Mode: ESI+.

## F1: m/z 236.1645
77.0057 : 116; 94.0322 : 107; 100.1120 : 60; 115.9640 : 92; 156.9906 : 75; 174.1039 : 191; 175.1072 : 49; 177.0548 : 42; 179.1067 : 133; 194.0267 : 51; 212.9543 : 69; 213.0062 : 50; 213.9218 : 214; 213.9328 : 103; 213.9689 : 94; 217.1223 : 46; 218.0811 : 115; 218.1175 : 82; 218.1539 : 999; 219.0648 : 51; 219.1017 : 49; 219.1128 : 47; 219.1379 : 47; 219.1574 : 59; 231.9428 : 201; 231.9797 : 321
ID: Best ion formula, uncertain: C14H22NO2+. Estimated probability 0.87. Energy setting: 35.
Peak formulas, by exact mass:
100.1120: C6H14N+ loss of C8H8O2
179.1067: C11H15O2+ loss of C3H7N
218.1539: C14H20NO+ loss of H2O
219.1379: C14H19O2+ loss of NH3
Ranked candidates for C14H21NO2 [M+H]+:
N,O-Didesmethyltramadol, CNCC1CCCCC1(O)c1cccc(O)c1, p=29%
none of these, p=71%

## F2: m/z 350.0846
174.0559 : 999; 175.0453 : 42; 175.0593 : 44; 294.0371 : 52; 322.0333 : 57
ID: [M+Na]+ of C14H17NO8; probably Acetaminophen glucuronide, CC(=O)Nc1ccc(OC2OC(C(=O)O)C(O)C(O)C2O)cc1 or a near isomer. Likely class: Organooxygen compounds. Estimated probability 0.88. Energy setting: 35.
Peak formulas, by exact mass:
174.0559: C10H8NO2+ loss of C4H9NaO6
Ranked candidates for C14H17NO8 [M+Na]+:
Acetaminophen glucuronide, CC(=O)Nc1ccc(OC2OC(C(=O)O)C(O)C(O)C2O)cc1, p=88%
none of these, p=12%

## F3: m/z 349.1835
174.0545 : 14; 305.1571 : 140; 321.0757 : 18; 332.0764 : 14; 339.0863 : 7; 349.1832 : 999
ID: [M+Na]+ of C14H30O8; best candidate, uncertain: heptaethylene glycol, OCCOCCOCCOCCOCCOCCOCCO. Estimated probability 0.64. Energy setting: 35.
Ranked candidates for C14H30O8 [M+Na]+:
heptaethylene glycol, OCCOCCOCCOCCOCCOCCOCCO, p=64%
none of these, p=36%

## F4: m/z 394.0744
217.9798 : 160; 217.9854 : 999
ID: Likely inorganic or metal-containing ion. Estimated probability 0.65. Energy setting: 35.

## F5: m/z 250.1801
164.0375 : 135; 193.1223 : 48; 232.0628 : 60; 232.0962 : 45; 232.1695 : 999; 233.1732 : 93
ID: Best ion formula, uncertain: C15H24NO2+. Estimated probability 0.70. Energy setting: 35.
Peak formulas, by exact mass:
193.1223: C12H17O2+ loss of C3H7N
232.1695: C15H22NO+ loss of H2O

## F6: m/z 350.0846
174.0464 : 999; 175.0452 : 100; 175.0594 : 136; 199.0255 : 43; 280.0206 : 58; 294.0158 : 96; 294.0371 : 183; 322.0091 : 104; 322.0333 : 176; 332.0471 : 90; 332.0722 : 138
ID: [M+Na]+ of C14H17NO8; probably Acetaminophen glucuronide, CC(=O)Nc1ccc(OC2OC(C(=O)O)C(O)C(O)C2O)cc1 or a near isomer. Likely class: Organooxygen compounds. A better scan would help confirm this. Estimated probability 0.83. Energy setting: 35.
Peak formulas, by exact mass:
199.0255: C8H7O6+ loss of C6H10NNaO2
332.0722: C14H15NNaO7+ loss of H2O
Ranked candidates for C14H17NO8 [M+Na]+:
Acetaminophen glucuronide, CC(=O)Nc1ccc(OC2OC(C(=O)O)C(O)C(O)C2O)cc1, p=83%
none of these, p=17%

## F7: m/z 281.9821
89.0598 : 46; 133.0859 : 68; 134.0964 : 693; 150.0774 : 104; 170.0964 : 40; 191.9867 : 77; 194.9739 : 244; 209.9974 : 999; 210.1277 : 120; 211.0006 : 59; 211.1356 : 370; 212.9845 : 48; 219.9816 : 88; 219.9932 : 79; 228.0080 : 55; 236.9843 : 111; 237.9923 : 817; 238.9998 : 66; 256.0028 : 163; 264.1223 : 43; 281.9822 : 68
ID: Reads as iron adduct ion (FeC10H10O6+). Estimated probability 0.75. Energy setting: 35.

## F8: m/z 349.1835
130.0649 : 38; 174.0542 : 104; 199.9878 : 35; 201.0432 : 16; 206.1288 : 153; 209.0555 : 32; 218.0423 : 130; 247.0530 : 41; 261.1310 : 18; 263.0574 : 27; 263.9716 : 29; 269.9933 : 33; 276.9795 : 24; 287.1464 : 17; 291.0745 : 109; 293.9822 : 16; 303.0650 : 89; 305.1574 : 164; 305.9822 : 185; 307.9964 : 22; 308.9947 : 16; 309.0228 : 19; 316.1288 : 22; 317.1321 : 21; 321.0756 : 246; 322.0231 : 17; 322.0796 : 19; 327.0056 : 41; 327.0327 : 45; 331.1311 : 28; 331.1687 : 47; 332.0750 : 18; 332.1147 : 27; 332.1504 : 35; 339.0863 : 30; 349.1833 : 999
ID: Best ion formula, uncertain: C16H29O8+. Another ion of the same compound would help confirm this. Energy setting: 35.

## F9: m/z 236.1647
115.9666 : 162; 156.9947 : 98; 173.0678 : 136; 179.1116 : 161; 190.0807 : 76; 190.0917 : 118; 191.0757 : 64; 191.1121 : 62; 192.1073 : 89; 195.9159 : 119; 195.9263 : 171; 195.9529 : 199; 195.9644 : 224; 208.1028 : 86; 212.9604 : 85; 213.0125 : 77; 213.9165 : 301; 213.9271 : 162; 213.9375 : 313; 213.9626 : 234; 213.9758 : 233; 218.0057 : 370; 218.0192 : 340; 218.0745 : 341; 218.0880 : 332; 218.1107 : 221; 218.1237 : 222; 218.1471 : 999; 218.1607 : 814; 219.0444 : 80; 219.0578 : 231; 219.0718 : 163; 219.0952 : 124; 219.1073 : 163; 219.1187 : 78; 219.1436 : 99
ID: Composition C14H22NO2+; not identified further. A better scan would help confirm this. Some main peaks are unassigned, so the spectrum may be mixed. Energy setting: 35.

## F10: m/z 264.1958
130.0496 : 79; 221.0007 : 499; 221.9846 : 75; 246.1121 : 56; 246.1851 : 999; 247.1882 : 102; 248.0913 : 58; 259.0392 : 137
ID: Best ion formula, uncertain: C16H26NO2+. Estimated probability 0.68. Energy setting: 35.
Peak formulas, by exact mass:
246.1851: C16H24NO+ loss of H2O
Ranked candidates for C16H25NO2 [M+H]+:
Fawcettimine, CC1CC2CC(=O)C3CCCN4CCCC23C4(O)C1, p=17%
Lycodoline, CC1CC2CC(=O)C3CCCN4CCCC2(O)C34C1, p=9%
CC1CC2CC3OC24C(O)CCN2CCCC3C24C1, p=4%
none of these, p=70%

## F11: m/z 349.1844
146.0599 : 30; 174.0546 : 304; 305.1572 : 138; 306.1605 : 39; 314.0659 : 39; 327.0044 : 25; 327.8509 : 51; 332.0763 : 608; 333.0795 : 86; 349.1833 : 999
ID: Composition C14H30NaO8+; not identified further. A better scan would help confirm this. Energy setting: 35.

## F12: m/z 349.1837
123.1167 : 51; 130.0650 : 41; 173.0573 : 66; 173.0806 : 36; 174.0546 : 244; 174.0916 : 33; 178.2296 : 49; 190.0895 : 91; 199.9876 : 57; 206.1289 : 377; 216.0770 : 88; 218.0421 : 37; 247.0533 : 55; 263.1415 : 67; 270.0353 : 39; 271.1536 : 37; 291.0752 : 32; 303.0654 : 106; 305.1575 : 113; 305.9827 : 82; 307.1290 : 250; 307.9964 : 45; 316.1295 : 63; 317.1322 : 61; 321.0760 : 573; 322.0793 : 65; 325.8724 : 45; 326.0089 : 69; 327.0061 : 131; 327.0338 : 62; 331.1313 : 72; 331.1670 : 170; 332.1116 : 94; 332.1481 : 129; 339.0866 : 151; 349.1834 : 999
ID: Best ion formula, uncertain: C16H29O8+. Another ion of the same compound would help confirm this. Some main peaks are unassigned, so the spectrum may be mixed. Energy setting: 35.

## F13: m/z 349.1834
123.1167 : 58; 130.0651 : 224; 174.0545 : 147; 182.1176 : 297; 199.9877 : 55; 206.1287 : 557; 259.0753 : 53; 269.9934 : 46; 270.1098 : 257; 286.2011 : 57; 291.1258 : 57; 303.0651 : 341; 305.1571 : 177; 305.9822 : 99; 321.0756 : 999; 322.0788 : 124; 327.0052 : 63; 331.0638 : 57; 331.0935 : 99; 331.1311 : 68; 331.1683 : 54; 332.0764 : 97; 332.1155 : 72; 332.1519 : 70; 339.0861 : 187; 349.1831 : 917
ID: Best ion formula, uncertain: C16H29O8+. Another ion of the same compound would help confirm this. Some main peaks are unassigned, so the spectrum may be mixed. Energy setting: 35.

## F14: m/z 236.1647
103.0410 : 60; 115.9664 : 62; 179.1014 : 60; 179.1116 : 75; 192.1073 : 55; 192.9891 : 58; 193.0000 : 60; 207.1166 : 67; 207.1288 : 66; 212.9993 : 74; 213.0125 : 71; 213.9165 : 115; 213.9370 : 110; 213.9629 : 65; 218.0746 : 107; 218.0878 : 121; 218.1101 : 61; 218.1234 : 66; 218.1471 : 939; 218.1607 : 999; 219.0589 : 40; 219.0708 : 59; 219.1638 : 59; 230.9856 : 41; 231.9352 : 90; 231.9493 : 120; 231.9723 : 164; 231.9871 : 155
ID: Composition C14H22NO2+; not identified further. A better scan would help confirm this. Some main peaks are unassigned, so the spectrum may be mixed. Energy setting: 35.

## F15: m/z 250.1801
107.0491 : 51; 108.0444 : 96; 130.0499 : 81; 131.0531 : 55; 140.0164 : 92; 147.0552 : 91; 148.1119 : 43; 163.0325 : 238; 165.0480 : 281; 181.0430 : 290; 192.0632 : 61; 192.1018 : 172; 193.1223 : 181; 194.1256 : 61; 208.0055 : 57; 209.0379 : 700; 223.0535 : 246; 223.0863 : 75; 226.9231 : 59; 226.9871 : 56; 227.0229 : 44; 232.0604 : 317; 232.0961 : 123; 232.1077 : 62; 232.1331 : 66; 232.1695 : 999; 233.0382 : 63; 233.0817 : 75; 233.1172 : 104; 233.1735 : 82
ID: Best ion formula, uncertain: C15H24NO2+. Some main peaks are unassigned, so the spectrum may be mixed. Energy setting: 35.
